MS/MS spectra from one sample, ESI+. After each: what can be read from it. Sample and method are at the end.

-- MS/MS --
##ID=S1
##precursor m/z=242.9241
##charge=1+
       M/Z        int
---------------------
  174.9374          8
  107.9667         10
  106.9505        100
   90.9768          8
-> Likely inorganic or metal-containing ion. RT = 1.1 min Collision energy 30.

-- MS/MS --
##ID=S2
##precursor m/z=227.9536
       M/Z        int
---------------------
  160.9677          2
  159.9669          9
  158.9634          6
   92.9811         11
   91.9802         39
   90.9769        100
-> Likely inorganic or metal-containing ion. RT = 1.1 min Collision energy 30.

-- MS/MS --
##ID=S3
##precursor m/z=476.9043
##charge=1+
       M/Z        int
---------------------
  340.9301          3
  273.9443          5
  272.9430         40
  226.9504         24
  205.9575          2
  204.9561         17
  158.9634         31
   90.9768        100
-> Likely inorganic or metal-containing ion. RT = 1.2 min Collision energy 30.

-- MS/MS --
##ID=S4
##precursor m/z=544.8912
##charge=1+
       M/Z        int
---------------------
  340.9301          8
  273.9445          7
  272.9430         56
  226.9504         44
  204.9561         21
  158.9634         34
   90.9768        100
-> Likely inorganic or metal-containing ion. RT = 1.2 min Collision energy 30.

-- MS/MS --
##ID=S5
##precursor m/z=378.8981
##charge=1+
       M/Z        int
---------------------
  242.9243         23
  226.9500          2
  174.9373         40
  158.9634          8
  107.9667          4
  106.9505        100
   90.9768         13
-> Likely inorganic or metal-containing ion. RT = 1.2 min Collision energy 30.

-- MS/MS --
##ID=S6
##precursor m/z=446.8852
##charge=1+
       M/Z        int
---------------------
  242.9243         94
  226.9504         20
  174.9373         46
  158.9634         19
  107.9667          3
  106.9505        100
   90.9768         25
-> Likely inorganic or metal-containing ion. RT = 1.2 min Collision energy 30.

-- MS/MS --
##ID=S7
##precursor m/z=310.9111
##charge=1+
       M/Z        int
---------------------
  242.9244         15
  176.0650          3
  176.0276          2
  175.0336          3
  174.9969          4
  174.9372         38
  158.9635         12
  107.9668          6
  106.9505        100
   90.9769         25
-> Likely inorganic or metal-containing ion. RT = 1.2 min Collision energy 30.

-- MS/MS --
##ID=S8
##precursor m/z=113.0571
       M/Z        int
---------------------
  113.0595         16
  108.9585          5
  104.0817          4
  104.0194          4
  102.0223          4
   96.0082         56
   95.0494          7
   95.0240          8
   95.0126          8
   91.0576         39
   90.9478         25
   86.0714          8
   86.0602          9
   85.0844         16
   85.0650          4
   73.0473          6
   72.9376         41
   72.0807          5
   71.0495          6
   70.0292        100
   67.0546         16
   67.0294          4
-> Low-mass fragments fit 71.0495 C4H7O+. RT = 1.2 min Collision energy 30.

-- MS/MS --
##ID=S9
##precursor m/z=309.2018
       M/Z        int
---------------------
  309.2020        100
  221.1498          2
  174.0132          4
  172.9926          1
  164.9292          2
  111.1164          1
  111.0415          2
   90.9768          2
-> Tentative composition C16H30NaO4+. RT = 1.2 min Collision energy 30.

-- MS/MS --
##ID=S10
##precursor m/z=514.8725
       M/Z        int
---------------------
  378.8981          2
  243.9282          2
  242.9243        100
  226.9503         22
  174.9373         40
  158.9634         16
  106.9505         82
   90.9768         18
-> Likely inorganic or metal-containing ion. RT = 1.2 min Collision energy 30.

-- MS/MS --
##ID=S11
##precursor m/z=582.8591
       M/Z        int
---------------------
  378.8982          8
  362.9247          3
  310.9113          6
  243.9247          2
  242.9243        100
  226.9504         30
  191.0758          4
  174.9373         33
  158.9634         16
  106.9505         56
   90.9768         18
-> Likely inorganic or metal-containing ion. RT = 1.2 min Collision energy 30.

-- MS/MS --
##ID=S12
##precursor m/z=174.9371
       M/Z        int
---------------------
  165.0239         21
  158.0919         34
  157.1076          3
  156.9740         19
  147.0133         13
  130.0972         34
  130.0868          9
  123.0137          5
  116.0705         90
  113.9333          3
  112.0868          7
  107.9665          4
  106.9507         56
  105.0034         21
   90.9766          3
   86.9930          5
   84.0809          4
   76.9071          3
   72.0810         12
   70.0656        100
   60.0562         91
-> Unassigned. RT = 1.2 min Collision energy 30.

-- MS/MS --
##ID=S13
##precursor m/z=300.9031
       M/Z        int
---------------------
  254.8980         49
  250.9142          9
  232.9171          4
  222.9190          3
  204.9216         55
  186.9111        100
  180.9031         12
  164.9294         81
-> Likely inorganic or metal-containing ion. RT = 1.2 min Collision energy 30.

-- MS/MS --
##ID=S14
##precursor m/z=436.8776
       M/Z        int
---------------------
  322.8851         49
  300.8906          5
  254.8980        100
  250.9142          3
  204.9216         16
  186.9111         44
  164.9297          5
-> Likely inorganic or metal-containing ion. RT = 1.2 min Collision energy 30.

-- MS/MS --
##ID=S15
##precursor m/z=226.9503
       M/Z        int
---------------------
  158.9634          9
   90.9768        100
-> Reads as salt cluster ion (C3H3O6Na4+). RT = 1.2 min Collision energy 30.

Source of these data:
Organism: Homo sapiens
Method: positive mode, HSS T3 reversed phase
Treatment: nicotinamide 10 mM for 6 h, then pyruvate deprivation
Time: 72 h pyruvate deprivation
Material: colorectal cancer cells
Strain: RKO
Sample: genotype: wild-type
Study: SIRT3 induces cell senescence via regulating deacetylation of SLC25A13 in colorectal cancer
